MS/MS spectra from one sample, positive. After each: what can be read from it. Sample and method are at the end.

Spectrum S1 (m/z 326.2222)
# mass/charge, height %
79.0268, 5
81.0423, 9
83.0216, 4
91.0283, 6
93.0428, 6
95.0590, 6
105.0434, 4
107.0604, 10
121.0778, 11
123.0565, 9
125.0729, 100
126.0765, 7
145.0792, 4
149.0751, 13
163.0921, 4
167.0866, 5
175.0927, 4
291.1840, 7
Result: By mass alone: 107.0604 C6H7N2+, 91.0283 C5H3N2+. No formula scored well. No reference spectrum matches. RT 4.6 min.

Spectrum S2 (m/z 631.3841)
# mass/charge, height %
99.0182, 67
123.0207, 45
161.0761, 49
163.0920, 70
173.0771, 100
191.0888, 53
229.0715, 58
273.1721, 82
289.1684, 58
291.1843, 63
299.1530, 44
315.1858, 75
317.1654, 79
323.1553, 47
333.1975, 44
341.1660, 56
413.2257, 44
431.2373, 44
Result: By mass alone: 99.0182 C3H3N2O2+. No formula scored well. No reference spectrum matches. RT 4.5 min.

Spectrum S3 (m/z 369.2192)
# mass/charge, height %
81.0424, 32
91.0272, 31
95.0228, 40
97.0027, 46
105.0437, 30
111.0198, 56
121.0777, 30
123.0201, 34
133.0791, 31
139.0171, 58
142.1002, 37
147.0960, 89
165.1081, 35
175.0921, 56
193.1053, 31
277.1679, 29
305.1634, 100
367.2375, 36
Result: Ion formula probably C22H29N2O3+. RT 4.3 min.

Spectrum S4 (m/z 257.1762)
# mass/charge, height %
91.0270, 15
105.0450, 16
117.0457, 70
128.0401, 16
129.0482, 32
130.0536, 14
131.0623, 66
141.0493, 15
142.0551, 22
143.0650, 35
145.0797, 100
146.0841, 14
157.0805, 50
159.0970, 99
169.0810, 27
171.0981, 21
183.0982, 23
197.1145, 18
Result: By mass alone: 105.0450 C6H5N2+. No formula scored well. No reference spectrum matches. RT 4.7 min.

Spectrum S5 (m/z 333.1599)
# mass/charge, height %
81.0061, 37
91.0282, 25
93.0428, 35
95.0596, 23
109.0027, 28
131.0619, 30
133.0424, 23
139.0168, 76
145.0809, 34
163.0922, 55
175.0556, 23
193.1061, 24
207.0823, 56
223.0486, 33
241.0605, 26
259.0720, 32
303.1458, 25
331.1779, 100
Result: By mass alone: 95.0596 C5H7N2+, 91.0282 C5H3N2+. No formula scored well. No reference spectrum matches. RT 4.5 min.

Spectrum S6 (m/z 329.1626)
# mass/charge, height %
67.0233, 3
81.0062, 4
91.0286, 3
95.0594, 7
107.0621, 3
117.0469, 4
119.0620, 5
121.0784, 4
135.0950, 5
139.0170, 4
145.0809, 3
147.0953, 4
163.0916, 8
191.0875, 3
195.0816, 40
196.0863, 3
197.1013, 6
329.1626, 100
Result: By mass alone: 91.0286 C5H3N2+. Formula candidates: C15H26N2O4P+ (57% of fragment height). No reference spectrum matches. RT 4.7 min.

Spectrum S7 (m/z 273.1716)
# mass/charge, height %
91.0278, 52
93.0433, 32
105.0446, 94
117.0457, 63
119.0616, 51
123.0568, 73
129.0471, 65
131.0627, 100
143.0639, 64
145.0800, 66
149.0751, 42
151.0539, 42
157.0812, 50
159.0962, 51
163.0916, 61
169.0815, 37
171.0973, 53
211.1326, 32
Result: By mass alone: 105.0446 C6H5N2+. No formula scored well. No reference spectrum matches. RT 4.3 min.

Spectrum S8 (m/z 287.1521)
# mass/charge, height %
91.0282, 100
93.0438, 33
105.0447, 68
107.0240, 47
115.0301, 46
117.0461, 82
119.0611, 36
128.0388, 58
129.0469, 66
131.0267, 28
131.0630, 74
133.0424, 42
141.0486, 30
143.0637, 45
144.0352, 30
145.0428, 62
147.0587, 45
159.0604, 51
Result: By mass alone: 105.0447 C6H5N2+, 93.0438 C5H5N2+, 91.0282 C5H3N2+. No formula scored well. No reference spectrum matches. RT 4.2 min.

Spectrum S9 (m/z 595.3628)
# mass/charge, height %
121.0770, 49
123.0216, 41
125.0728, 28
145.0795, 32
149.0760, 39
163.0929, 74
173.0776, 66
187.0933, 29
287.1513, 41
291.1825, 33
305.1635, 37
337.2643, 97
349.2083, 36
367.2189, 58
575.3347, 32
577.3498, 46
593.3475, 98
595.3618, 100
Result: Neutral losses: H2O to 577.3498. No formula scored well. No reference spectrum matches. RT 4.7 min.

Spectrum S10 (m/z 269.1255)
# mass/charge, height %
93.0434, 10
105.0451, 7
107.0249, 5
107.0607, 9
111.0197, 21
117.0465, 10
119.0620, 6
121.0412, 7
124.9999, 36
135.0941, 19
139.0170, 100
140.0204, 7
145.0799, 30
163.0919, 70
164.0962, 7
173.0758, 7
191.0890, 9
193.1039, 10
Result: By mass alone: 107.0607 C6H7N2+, 105.0451 C6H5N2+. No formula scored well. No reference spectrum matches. RT 4.2 min.

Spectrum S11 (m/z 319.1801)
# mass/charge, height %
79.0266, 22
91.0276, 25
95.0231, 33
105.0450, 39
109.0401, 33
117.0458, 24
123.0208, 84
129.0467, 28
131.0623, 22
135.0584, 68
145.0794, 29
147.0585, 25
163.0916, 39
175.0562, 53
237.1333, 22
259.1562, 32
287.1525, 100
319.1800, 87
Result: Neutral losses: CH4O to 287.1525. By mass alone: 109.0401 C5H5N2O+, 105.0450 C6H5N2+. No formula scored well. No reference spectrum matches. RT 4.6 min.

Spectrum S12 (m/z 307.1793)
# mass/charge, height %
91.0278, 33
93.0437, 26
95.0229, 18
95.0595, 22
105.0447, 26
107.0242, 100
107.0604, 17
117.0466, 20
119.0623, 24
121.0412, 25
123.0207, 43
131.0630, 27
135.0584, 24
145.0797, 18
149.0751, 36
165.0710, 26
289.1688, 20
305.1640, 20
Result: Neutral losses: H2O to 289.1688. By mass alone: 107.0604 C6H7N2+, 105.0447 C6H5N2+, 95.0595 C5H7N2+. No formula scored well. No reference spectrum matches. RT 4.7 min.

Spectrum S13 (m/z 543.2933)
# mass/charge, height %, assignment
125.0734, 9, 
297.1378, 10, C21H17N2+
325.1338, 9, 
337.1711, 22, 
355.1823, 10, 
443.2521, 12, C25H35N2O5+
461.2649, 16, C25H37N2O6+ loss of CH6O4
465.2589, 8, C24H37N2O7+ loss of C2H6O3
471.2493, 22, C26H35N2O6+ loss of H8O4
479.2752, 12, C25H39N2O7+ loss of CH2O2 + H2O
483.2703, 27, C24H39N2O8+ loss of C2H4O2
489.2600, 55, C26H37N2O7+ loss of 3 H2O
490.2654, 18, 
507.2715, 100, C26H39N2O8+ loss of 2 H2O
508.2741, 33, 
525.2820, 69, C26H41N2O9+ loss of H2O
526.2859, 21, 
543.2926, 15, C26H43N2O10+ (precursor)
Result: Ion formula probably C26H43N2O10+. RT 4.7 min.

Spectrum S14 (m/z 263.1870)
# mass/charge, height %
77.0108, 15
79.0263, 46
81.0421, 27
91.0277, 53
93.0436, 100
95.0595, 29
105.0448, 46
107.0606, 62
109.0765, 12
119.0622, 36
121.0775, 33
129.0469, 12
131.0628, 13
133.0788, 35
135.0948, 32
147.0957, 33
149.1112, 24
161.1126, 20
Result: By mass alone: 109.0765 C6H9N2+, 107.0606 C6H7N2+, 105.0448 C6H5N2+. No formula scored well. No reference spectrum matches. RT 4.8 min.

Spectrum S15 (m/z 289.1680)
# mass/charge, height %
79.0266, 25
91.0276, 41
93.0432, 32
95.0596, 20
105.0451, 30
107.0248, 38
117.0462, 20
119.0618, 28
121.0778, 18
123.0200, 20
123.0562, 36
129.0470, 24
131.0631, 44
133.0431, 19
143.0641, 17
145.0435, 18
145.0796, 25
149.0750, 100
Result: By mass alone: 105.0451 C6H5N2+, 95.0596 C5H7N2+. No formula scored well. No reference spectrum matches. RT 4.7 min.

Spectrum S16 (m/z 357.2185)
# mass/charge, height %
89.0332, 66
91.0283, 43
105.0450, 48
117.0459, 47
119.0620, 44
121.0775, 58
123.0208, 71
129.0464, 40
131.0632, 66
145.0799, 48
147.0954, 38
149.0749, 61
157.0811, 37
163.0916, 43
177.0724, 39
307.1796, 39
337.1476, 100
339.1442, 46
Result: By mass alone: 105.0450 C6H5N2+, 91.0283 C5H3N2+. No formula scored well. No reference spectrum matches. RT 4.2 min.

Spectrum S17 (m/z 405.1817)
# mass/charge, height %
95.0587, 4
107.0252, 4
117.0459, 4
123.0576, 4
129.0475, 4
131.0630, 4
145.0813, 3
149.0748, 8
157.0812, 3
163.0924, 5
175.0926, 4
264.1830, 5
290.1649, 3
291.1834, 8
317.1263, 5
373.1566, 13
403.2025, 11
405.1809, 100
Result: No formula scored well. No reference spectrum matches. RT 4.6 min.

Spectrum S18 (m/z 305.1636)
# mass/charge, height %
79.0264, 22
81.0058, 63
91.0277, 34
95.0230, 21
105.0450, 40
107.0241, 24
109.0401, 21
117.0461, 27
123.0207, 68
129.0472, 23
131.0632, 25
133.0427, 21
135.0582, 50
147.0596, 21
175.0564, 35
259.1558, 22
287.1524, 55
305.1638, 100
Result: Neutral losses: H2O to 287.1524. By mass alone: 109.0401 C5H5N2O+, 105.0450 C6H5N2+. No formula scored well. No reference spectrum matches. RT 4.2 min.

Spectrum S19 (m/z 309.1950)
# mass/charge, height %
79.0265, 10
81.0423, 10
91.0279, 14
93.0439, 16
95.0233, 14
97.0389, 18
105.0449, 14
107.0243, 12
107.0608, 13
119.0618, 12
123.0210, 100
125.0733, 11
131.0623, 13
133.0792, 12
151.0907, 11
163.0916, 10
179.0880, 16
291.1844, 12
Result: Neutral losses: H2O to 291.1844. By mass alone: 107.0608 C6H7N2+, 105.0449 C6H5N2+, 97.0389 C4H5N2O+, 95.0233 C4H3N2O+, 93.0439 C5H5N2+. No formula scored well. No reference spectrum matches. RT 4.3 min.

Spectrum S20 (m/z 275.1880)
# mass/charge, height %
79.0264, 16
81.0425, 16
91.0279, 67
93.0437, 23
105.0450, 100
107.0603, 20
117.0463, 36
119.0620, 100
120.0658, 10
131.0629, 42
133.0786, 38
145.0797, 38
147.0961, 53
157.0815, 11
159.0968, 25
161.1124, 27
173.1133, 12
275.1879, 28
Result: By mass alone: 107.0603 C6H7N2+, 105.0450 C6H5N2+. No formula scored well. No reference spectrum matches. RT 4.7 min.

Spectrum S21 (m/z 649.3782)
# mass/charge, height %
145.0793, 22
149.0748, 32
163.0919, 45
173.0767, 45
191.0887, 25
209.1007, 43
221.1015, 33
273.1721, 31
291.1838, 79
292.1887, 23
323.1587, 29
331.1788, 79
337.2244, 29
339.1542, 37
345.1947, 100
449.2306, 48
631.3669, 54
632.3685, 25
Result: Neutral losses: H2O to 631.3669. No formula scored well. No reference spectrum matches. RT 4.7 min.

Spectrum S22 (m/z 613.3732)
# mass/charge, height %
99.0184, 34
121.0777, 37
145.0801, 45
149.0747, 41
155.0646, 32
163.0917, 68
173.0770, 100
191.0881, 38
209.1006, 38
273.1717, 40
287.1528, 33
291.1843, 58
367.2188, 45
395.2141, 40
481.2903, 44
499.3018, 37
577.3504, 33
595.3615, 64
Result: Neutral losses: H2O to 595.3615, 2 H2O to 577.3504. By mass alone: 99.0184 C3H3N2O2+. No formula scored well. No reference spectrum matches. RT 4.4 min.

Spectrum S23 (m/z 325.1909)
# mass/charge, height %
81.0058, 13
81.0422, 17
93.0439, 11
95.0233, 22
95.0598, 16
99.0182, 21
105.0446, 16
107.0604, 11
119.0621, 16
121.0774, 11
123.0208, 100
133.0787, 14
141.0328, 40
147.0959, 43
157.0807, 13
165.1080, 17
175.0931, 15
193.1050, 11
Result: By mass alone: 107.0604 C6H7N2+, 105.0446 C6H5N2+, 99.0182 C3H3N2O2+, 95.0598 C5H7N2+, 95.0233 C4H3N2O+, 93.0439 C5H5N2+. No formula scored well. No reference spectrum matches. RT 4.3 min.

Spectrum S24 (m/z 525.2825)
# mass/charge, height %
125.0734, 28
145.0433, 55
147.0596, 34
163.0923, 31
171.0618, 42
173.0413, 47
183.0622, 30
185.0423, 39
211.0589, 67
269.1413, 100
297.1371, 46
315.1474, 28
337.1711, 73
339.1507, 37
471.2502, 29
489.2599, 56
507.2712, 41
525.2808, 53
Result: Neutral losses: H2O to 507.2712, 2 H2O to 489.2599, 3 H2O to 471.2502. No formula scored well. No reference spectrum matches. RT 4.4 min.

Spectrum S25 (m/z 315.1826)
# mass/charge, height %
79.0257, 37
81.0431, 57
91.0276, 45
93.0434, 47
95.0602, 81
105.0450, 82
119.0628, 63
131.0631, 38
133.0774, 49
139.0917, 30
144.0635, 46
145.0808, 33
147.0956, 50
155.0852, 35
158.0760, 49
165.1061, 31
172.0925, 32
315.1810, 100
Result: By mass alone: 155.0852 C12H11+, 105.0450 C6H5N2+, 95.0602 C5H7N2+. No formula scored well. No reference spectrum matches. RT 4.7 min.

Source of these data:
Organism or sample type: Cantharellus californicus
Instrument: impact HD
Run details: extract: methanol; material: mushroom fruiting body tissue; setting: wild collected, mushroom festival, rural
Data set: Mount Pisgah Mushrooms 2019 Samples
